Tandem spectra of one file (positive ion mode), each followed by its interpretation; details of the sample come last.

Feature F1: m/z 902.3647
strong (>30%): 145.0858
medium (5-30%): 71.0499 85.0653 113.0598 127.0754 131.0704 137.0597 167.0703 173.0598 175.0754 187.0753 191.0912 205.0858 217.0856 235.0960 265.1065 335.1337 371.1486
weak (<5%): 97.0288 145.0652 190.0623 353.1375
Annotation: By mass alone: 131.0704 C6H11O3+, 127.0754 C7H11O2+, 113.0598 C6H9O2+, 85.0653 C5H9O+, 71.0499 C4H7O+. Energy setting: 27.5.

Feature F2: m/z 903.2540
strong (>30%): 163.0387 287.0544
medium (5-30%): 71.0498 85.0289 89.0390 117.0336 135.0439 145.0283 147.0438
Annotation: Tentatively CC1OC(Oc2cc(O)c3c(=O)c(OC4OC(COC(=O)C=Cc5ccc(O)c(O)c5)C(O)C(O)C4OC4OC(C)C(O)C(O)C4O)c(-c4ccc(O)cc4)oc3c2)C(O)C(O)C1O or a related isomer (C42H46O22, [M+H]+). Class: Flavonoids. Confidence 0.53. Energy setting: 27.5.
Peak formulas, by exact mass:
- 287.0544 C15H11O6+
- 163.0387 C9H7O3+
- 147.0438 C9H7O2+
- 145.0283 C9H5O2+
- 135.0439 C8H7O2+
- 117.0336 C8H5O+
- 89.0390 C7H5+
- 85.0289 C4H5O2+
- 71.0498 C4H7O+
Possible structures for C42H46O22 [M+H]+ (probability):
- CC1OC(Oc2cc(O)c3c(=O)c(OC4OC(C)C(O)C(O)C4OC4OC(COC(=O)C=Cc5ccc(O)c(O)c5)C(O)C(O)C4O)c(-c4ccc(O)cc4)oc3c2)C(O)C(O)C1O, p=24%
- CC1OC(Oc2cc(O)c3c(=O)c(OC4OC(COC(=O)C=Cc5ccc(O)c(O)c5)C(O)C(O)C4OC4OC(C)C(O)C(O)C4O)c(-c4ccc(O)cc4)oc3c2)C(O)C(O)C1O, p=8%
- CC1OC(Oc2cc(O)c3c(=O)c(OC4OC(C)C(O)C(OC5OC(COC(=O)C=Cc6ccc(O)c(O)c6)C(O)C(O)C5O)C4O)c(-c4ccc(O)cc4)oc3c2)C(O)C(O)C1O, p=7%
- not listed, p=61%

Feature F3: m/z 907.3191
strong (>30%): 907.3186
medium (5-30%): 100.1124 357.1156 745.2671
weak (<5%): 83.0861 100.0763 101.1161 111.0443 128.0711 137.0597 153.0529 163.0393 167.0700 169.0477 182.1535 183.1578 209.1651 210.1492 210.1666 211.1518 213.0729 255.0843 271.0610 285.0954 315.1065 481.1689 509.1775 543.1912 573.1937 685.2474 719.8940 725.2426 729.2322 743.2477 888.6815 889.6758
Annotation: Losses from the precursor: C6H10O5 to 745.2671. By mass alone: 128.0711 C6H10NO2+, 111.0443 C6H7O2+, 100.1124 C6H14N+, 100.0763 C5H10NO+, 83.0861 C6H11+. Energy setting: 27.5.

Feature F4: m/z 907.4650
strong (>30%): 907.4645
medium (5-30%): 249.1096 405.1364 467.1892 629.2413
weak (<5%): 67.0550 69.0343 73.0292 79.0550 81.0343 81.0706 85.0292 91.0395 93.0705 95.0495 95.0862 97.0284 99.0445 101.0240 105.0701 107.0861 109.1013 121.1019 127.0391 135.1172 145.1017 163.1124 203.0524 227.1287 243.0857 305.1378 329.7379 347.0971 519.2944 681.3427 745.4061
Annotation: Ion C45H72NaO17+, likely [M+Na]+ of C45H72O17; structure open. Confidence 0.83. Energy setting: 27.5.
Peak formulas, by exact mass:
- 907.4645 precursor
- 629.2413 C27H42NaO15+
- 467.1892 C21H32NaO10+
- 405.1364 C15H26NaO11+
- 347.0971 C14H19O10+
- 305.1378 C17H21O5+
- 249.1096 C12H18NaO4+
- 243.0857 C11H15O6+
- 227.1287 C12H19O4+
- 203.0524 C6H12NaO6+
- 163.1124 C11H15O+
- 145.1017 C11H13+
- 135.1172 C10H15+
- 127.0391 C6H7O3+
- 121.1019 C9H13+
- 109.1013 C8H13+
- 107.0861 C8H11+
- 105.0701 C8H9+
- 101.0240 C4H5O3+
- 99.0445 C5H7O2+
- 97.0284 C5H5O2+
- 95.0862 C7H11+
- 95.0495 C6H7O+
- 93.0705 C7H9+
- 91.0395 C3H7O3+
- 85.0292 C4H5O2+
- 81.0706 C6H9+
- 81.0343 C5H5O+
- 79.0550 C6H7+
- 73.0292 C3H5O2+
- 69.0343 C4H5O+
- 67.0550 C5H7+

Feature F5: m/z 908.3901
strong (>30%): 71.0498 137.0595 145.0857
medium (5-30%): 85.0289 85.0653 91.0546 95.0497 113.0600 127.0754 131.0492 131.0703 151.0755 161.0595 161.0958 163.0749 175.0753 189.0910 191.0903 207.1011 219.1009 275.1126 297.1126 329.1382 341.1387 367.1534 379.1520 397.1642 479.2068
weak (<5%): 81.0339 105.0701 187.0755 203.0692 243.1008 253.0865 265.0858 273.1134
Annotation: By mass alone: 131.0703 C6H11O3+, 127.0754 C7H11O2+, 113.0600 C6H9O2+, 95.0497 C6H7O+, 91.0546 C7H7+, 85.0653 C5H9O+, 85.0289 C4H5O2+, 71.0498 C4H7O+. Energy setting: 27.5.

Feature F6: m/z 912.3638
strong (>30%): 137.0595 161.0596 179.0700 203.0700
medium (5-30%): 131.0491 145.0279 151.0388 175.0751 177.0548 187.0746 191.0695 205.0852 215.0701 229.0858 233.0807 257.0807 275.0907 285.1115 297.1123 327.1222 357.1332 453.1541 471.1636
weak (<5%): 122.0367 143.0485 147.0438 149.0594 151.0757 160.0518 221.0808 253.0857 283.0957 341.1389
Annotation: Ion formula probably C46H58NO18+. Class: 2-arylbenzofuran flavonoids. Confidence 0.57. Energy setting: 27.5.
Peak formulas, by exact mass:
- 471.1636 C25H27O9+
- 453.1541 C25H25O8+
- 357.1332 C20H21O6+
- 341.1389 C20H21O5+
- 327.1222 C19H19O5+
- 297.1123 C18H17O4+
- 285.1115 C17H17O4+
- 283.0957 C17H15O4+
- 275.0907 C15H15O5+
- 257.0807 C15H13O4+
- 253.0857 C16H13O3+
- 233.0807 C13H13O4+
- 229.0858 C14H13O3+
- 221.0808 C12H13O4+
- 215.0701 C13H11O3+
- 205.0852 C12H13O3+
- 203.0700 C12H11O3+
- 191.0695 C11H11O3+
- 179.0700 C10H11O3+
- 177.0548 C10H9O3+
- 175.0751 C11H11O2+
- 161.0596 C10H9O2+
- 151.0757 C9H11O2+
- 151.0388 C8H7O3+
- 149.0594 C9H9O2+
- 147.0438 C9H7O2+
- 145.0279 C9H5O2+
- 143.0485 C10H7O+
- 137.0595 C8H9O2+
- 131.0491 C9H7O+

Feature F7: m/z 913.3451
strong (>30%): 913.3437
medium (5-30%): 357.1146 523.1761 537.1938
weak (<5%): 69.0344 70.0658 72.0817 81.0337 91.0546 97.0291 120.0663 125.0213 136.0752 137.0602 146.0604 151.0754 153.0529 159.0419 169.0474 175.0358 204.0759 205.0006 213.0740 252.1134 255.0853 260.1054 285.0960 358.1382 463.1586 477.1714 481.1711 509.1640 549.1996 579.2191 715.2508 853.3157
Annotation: By mass alone: 120.0663 C4H10NO3+, 97.0291 C5H5O2+, 91.0546 C7H7+, 81.0337 C5H5O+, 70.0658 C4H8N+. Energy setting: 27.5.

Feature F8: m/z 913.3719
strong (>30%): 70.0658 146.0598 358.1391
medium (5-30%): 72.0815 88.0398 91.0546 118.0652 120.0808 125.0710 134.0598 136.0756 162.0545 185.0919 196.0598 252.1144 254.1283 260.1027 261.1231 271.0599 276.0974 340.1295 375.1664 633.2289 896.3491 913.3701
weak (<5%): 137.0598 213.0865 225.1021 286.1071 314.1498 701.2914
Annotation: By mass alone: 125.0710 C6H9N2O+, 120.0808 C8H10N+, 118.0652 C8H8N+, 91.0546 C7H7+, 88.0398 C3H6NO2+, 72.0815 C4H10N+, 70.0658 C4H8N+. Energy setting: 27.5.

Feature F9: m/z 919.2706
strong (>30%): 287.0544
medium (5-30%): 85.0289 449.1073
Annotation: Ion C39H51O25+, likely [M+H]+ of C39H50O25; structure open. Class: Flavonoids. Confidence 0.97. Energy setting: 27.5.
Peak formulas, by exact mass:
- 449.1073 C21H21O11+
- 287.0544 C15H11O6+
- 85.0289 C4H5O2+
Possible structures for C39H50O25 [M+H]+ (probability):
- CC1OC(Oc2cc(O)c3c(=O)c(OC4OC(CO)C(O)C(O)C4OC4OC(CO)C(O)C(O)C4OC4OC(CO)C(O)C(O)C4O)c(-c4ccc(O)cc4)oc3c2)C(O)C(O)C1O, p=8%
- CC1OC(OCC2OC(Oc3c(-c4ccc(O)cc4)oc4cc(OC5OC(CO)C(O)C(O)C5O)cc(O)c4c3=O)C(O)C(OC3OC(CO)C(O)C(O)C3O)C2O)C(O)C(O)C1O, p=4%
- not listed, p=88%

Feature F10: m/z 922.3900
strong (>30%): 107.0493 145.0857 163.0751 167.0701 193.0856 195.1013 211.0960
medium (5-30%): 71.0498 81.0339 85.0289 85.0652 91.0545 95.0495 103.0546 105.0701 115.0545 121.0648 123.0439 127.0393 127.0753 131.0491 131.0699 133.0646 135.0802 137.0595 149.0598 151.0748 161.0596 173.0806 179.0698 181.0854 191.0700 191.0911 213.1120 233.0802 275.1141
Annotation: By mass alone: 127.0393 C6H7O3+, 121.0648 C8H9O+, 115.0545 C9H7+, 107.0493 C7H7O+, 105.0701 C8H9+, 103.0546 C8H7+, 95.0495 C6H7O+, 91.0545 C7H7+, 85.0652 C5H9O+, 85.0289 C4H5O2+, 81.0339 C5H5O+, 71.0498 C4H7O+. Energy setting: 27.5.

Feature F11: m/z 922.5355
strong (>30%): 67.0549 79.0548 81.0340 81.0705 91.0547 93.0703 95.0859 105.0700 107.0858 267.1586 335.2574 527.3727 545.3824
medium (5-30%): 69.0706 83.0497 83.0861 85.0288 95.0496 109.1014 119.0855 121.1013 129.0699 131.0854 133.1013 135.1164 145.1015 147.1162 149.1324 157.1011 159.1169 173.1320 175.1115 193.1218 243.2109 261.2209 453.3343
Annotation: By mass alone: 173.1320 C13H17+, 159.1169 C12H15+, 157.1011 C12H13+, 149.1324 C11H17+, 147.1162 C11H15+, 145.1015 C11H13+, 135.1164 C10H15+, 133.1013 C10H13+, 131.0854 C10H11+, 129.0699 C10H9+, 121.1013 C9H13+, 119.0855 C9H11+, 109.1014 C8H13+, 107.0858 C8H11+, 105.0700 C8H9+, 95.0859 C7H11+, 95.0496 C6H7O+, 93.0703 C7H9+, 91.0547 C7H7+, 85.0288 C4H5O2+, 83.0861 C6H11+, 83.0497 C5H7O+, 81.0705 C6H9+, 81.0340 C5H5O+, 79.0548 C6H7+, 69.0706 C5H9+, 67.0549 C5H7+. Energy setting: 27.5.

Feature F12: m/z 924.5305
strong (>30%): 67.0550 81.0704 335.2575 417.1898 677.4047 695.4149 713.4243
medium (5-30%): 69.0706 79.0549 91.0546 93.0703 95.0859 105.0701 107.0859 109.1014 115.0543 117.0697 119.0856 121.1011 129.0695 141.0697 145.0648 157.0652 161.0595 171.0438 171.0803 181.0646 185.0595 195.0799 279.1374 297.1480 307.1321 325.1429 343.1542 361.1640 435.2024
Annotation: Ion formula probably C48H78NO16+. Confidence 0.59. Energy setting: 27.5.
Peak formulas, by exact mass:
- 713.4243 C41H61O10+
- 435.2024 C23H31O8+
- 417.1898 C23H29O7+
- 361.1640 C20H25O6+
- 343.1542 C20H23O5+
- 335.2575 C21H35O3+
- 325.1429 C20H21O4+
- 307.1321 C20H19O3+
- 297.1480 C19H21O3+
- 279.1374 C19H19O2+
- 195.0799 C14H11O+
- 185.0595 C12H9O2+
- 181.0646 C13H9O+
- 171.0803 C12H11O+
- 171.0438 C11H7O2+
- 161.0595 C10H9O2+
- 157.0652 C11H9O+
- 145.0648 C10H9O+
- 141.0697 C11H9+
- 129.0695 C10H9+
- 121.1011 C9H13+
- 119.0856 C9H11+
- 117.0697 C9H9+
- 115.0543 C9H7+
- 109.1014 C8H13+
- 107.0859 C8H11+
- 105.0701 C8H9+
- 95.0859 C7H11+
- 93.0703 C7H9+
- 91.0546 C7H7+
- 81.0704 C6H9+
- 79.0549 C6H7+
- 69.0706 C5H9+
- 67.0550 C5H7+

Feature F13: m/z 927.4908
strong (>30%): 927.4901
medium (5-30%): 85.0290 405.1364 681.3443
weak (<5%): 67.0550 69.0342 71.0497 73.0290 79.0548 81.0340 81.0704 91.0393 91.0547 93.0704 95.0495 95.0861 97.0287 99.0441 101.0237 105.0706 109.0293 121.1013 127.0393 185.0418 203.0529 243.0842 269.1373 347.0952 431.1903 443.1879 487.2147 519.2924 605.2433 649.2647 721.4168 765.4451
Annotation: By mass alone: 127.0393 C6H7O3+, 121.1013 C9H13+, 109.0293 C6H5O2+, 105.0706 C8H9+, 101.0237 C4H5O3+, 99.0441 C5H7O2+, 97.0287 C5H5O2+, 95.0861 C7H11+, 95.0495 C6H7O+, 93.0704 C7H9+, 91.0547 C7H7+, 91.0393 C3H7O3+, 85.0290 C4H5O2+, 81.0704 C6H9+, 81.0340 C5H5O+, 79.0548 C6H7+, 73.0290 C3H5O2+, 71.0497 C4H7O+, 69.0342 C4H5O+, 67.0550 C5H7+. Energy setting: 27.5.

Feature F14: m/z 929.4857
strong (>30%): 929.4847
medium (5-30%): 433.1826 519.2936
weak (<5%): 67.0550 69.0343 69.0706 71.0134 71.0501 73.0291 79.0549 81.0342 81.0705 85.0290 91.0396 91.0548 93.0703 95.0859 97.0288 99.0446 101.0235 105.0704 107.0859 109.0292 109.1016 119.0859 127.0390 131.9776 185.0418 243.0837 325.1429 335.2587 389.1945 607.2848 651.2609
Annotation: By mass alone: 127.0390 C6H7O3+, 119.0859 C9H11+, 109.1016 C8H13+, 109.0292 C6H5O2+, 107.0859 C8H11+, 105.0704 C8H9+, 101.0235 C4H5O3+, 99.0446 C5H7O2+, 97.0288 C5H5O2+, 95.0859 C7H11+, 93.0703 C7H9+, 91.0548 C7H7+, 91.0396 C3H7O3+, 85.0290 C4H5O2+, 81.0705 C6H9+, 81.0342 C5H5O+, 79.0549 C6H7+, 73.0291 C3H5O2+, 71.0134 C3H3O2+, 69.0706 C5H9+, 69.0343 C4H5O+, 67.0550 C5H7+. Energy setting: 27.5.

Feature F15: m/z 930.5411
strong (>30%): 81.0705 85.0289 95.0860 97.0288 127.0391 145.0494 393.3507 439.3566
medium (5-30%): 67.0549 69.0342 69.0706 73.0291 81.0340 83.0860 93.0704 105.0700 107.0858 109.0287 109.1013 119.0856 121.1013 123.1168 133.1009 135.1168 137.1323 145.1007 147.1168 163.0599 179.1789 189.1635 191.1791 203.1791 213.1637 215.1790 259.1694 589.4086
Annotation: Tentatively CC1(C)CCC2(C(=O)OC3OC(COC4OC(CO)C(O)C(O)C4O)C(O)C(O)C3O)CCC3(C)C(=CCC4C5(C)CCC(OC6OCC(O)C(O)C6O)C(C)(C)C5CCC43C)C2C1 or a related isomer (C47H76O17, [M+NH4]+). Confidence 0.51. Energy setting: 27.5.
Peak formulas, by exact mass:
- 589.4086 C35H57O7+
- 439.3566 C30H47O2+
- 393.3507 C29H45+
- 259.1694 C17H23O2+
- 215.1790 C16H23+
- 213.1637 C16H21+
- 203.1791 C15H23+
- 191.1791 C14H23+
- 189.1635 C14H21+
- 179.1789 C13H23+
- 163.0599 C6H11O5+
- 147.1168 C11H15+
- 145.1007 C11H13+
- 145.0494 C6H9O4+
- 137.1323 C10H17+
- 135.1168 C10H15+
- 133.1009 C10H13+
- 127.0391 C6H7O3+
- 123.1168 C9H15+
- 121.1013 C9H13+
- 119.0856 C9H11+
- 109.1013 C8H13+
- 109.0287 C6H5O2+
- 107.0858 C8H11+
- 105.0700 C8H9+
- 97.0288 C5H5O2+
- 95.0860 C7H11+
- 93.0704 C7H9+
- 85.0289 C4H5O2+
- 83.0860 C6H11+
- 81.0705 C6H9+
- 81.0340 C5H5O+
- 73.0291 C3H5O2+
- 69.0706 C5H9+
- 69.0342 C4H5O+
- 67.0549 C5H7+

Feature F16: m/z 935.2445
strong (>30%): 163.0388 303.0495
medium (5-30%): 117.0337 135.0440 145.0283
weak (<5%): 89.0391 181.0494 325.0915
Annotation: Ion C42H47O24+, likely [M+H]+ of C42H46O24; structure open. Class: Flavonoids. Confidence 0.99. Energy setting: 27.5.
Peak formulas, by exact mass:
- 325.0915 C15H17O8+
- 303.0495 C15H11O7+
- 181.0494 C9H9O4+
- 163.0388 C9H7O3+
- 145.0283 C9H5O2+
- 135.0440 C8H7O2+
- 117.0337 C8H5O+
- 89.0391 C7H5+
Possible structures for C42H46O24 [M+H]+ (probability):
- CC1OC(Oc2cc(O)c3c(=O)c(OC4OC(CO)C(O)C(O)C4OC4OC(COC(=O)C=Cc5ccc(O)c(O)c5)C(O)C(O)C4O)c(-c4ccc(O)c(O)c4)oc3c2)C(O)C(O)C1O, p=13%
- not listed, p=87%

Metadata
Source given for the study: Clematis chinensis
Mass spectrometer: Q Exactive
Dataset: Reference metabolome of Clematis chinensis, several tissues, redundant spectra removed
